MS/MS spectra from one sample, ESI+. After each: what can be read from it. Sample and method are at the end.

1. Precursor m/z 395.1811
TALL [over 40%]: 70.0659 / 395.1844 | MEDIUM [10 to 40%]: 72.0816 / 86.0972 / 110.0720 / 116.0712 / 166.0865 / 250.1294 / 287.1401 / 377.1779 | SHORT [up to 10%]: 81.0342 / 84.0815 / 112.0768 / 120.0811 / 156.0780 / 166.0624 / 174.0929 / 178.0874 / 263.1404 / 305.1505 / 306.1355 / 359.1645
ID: Precursor loses C5H8O4 to 263.1404. Small ions: 120.0811 C8H10N+, 116.0712 C5H10NO2+, 112.0768 C6H10NO+, 110.0720 C5H8N3+, 86.0972 C5H12N+, 84.0815 C5H10N+, 81.0342 C5H5O+, 72.0816 C4H10N+, 70.0659 C4H8N+. Possible markers: 120.0811 (phenylalanine immonium), 110.0720 (histidine immonium), 86.0972 (leucine or isoleucine immonium). Retention time: 424 s.

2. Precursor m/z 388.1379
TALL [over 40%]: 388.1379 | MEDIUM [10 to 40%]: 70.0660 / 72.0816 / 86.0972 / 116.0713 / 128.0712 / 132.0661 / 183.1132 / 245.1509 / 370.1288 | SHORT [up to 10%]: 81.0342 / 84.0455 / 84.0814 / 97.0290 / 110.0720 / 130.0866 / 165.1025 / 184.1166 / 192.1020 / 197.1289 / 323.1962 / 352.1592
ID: Ranked ion formulas (unconfirmed): C14H23N5O6P+ (score 0.08, explains 86%). Precursor loses H2O to 370.1288. Small ions: 132.0661 C5H10NO3+, 130.0866 C6H12NO2+, 128.0712 C6H10NO2+, 116.0713 C5H10NO2+, 110.0720 C5H8N3+, 97.0290 C5H5O2+, 86.0972 C5H12N+, 84.0814 C5H10N+, 81.0342 C5H5O+, 72.0816 C4H10N+, 70.0660 C4H8N+. Possible markers: 110.0720 (histidine immonium), 86.0972 (leucine or isoleucine immonium), 70.0660 (proline immonium). Retention time: 425 s.

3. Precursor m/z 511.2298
TALL [over 40%]: 70.0660 [C4H8N+] / 110.0718 [C5H8N3+] / 156.0772 [C6H10N3O2+] / 213.1242 [C10H17N2O3+] | MEDIUM [10 to 40%]: 72.0816 [C4H10N+] / 73.0284 [C3H5O2+] / 81.0336 [C5H5O+] / 84.0444 [C4H6NO+] / 84.0809 [C5H10N+] / 86.0972 [C5H12N+] / 96.0443 [C5H6NO+] / 116.0710 [C5H10NO2+] / 120.0815 [C8H10N+] / 136.0751 [C6H8N4+•] / 181.0960 / 209.0910 / 214.1245 [C14H16NO+] / 251.1375 / 303.1422 [C10H19N6O5+] / 331.1260 / 475.1454 / 493.1567
ID: Best ion formula, uncertain: C25H31N6O6+. Estimated probability 0.58. Retention time: 425 s.

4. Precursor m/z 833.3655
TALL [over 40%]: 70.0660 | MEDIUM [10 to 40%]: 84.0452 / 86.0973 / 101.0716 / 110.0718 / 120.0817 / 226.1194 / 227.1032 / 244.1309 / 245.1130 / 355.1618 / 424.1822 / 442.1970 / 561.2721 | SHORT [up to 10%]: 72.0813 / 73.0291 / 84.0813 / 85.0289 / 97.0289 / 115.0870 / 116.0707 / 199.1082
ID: Small ions: 120.0817 C8H10N+, 116.0707 C5H10NO2+, 115.0870 C5H11N2O+, 110.0718 C5H8N3+, 101.0716 C4H9N2O+, 97.0289 C5H5O2+, 86.0973 C5H12N+, 85.0289 C4H5O2+, 84.0813 C5H10N+, 84.0452 C4H6NO+, 73.0291 C3H5O2+, 72.0813 C4H10N+, 70.0660 C4H8N+. Possible markers: 110.0718 (histidine immonium), 70.0660 (proline immonium). Retention time: 425 s.

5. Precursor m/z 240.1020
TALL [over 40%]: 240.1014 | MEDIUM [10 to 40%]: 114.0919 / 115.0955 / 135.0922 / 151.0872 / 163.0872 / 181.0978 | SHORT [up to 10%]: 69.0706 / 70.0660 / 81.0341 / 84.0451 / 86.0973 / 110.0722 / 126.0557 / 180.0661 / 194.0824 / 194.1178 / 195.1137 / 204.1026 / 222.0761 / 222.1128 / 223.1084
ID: Small ions: 135.0922 C8H11N2+, 126.0557 C6H8NO2+, 114.0919 C6H12NO+, 86.0973 C5H12N+, 84.0451 C4H6NO+, 81.0341 C5H5O+, 70.0660 C4H8N+, 69.0706 C5H9+. Possible markers: 86.0973 (leucine or isoleucine immonium), 84.0451 (glutamate or glutamine fragment), 70.0660 (proline immonium). Retention time: 425 s.

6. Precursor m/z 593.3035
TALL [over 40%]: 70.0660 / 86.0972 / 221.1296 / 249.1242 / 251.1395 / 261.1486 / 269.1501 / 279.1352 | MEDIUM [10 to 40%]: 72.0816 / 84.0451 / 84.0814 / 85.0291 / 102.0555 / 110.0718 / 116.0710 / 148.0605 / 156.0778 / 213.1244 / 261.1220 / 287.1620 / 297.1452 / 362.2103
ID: Small ions: 156.0778 C6H10N3O2+, 116.0710 C5H10NO2+, 110.0718 C5H8N3+, 102.0555 C4H8NO2+, 86.0972 C5H12N+, 85.0291 C4H5O2+, 84.0814 C5H10N+, 84.0451 C4H6NO+, 72.0816 C4H10N+, 70.0660 C4H8N+. Possible markers: 110.0718 (histidine immonium), 86.0972 (leucine or isoleucine immonium), 84.0451 (glutamate or glutamine fragment). Retention time: 425 s.

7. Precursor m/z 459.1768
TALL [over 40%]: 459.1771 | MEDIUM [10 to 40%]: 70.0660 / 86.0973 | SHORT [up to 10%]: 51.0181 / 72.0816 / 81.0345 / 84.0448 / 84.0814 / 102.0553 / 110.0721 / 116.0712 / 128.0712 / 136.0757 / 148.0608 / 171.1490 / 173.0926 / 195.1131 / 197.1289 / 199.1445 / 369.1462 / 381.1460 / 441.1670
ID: Ranked ion formulas (unconfirmed): C23H27N2O8+ (score 0.55, explains 87%). The first would be C23H26N2O8 as [M+H]+. If C23H27N2O8+: peaks explained: 441.1670 C23H25N2O7+, 381.1460 C21H21N2O5+, 369.1462 C20H21N2O5+, 199.1445 C10H19N2O2+, 197.1289 C10H17N2O2+, 195.1131 C10H15N2O2+, 173.0926 C7H13N2O3+, 171.1490 C9H19N2O+, 148.0608 C5H10NO4+, 136.0757 C8H10NO+, 128.0712 C6H10NO2+, 116.0712 C5H10NO2+, 102.0553 C4H8NO2+, 86.0973 C5H12N+, 84.0814 C5H10N+, 84.0448 C4H6NO+, 81.0345 C5H5O+, 72.0816 C4H10N+, 70.0660 C4H8N+. Retention time: 425 s.

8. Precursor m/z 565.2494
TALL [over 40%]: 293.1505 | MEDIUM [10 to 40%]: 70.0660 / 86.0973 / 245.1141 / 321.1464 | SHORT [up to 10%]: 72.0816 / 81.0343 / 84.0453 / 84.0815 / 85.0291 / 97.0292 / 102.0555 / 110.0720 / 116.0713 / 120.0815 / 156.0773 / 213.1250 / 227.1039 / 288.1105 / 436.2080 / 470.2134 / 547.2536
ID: Small ions: 156.0773 C6H10N3O2+, 116.0713 C5H10NO2+, 110.0720 C5H8N3+, 86.0973 C5H12N+, 84.0453 C4H6NO+, 72.0816 C4H10N+, 70.0660 C4H8N+. Possible markers: 70.0660 (proline immonium). Retention time: 425 s.

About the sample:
Source given for the study: cereal vinegar sediment (food)
Instrument: Q Exactive HF-X
Run details: extract: 80% methanol; method: positive mode, HSS T3, Q Exactive HF-X; material: cereal vinegar sediment
Dataset: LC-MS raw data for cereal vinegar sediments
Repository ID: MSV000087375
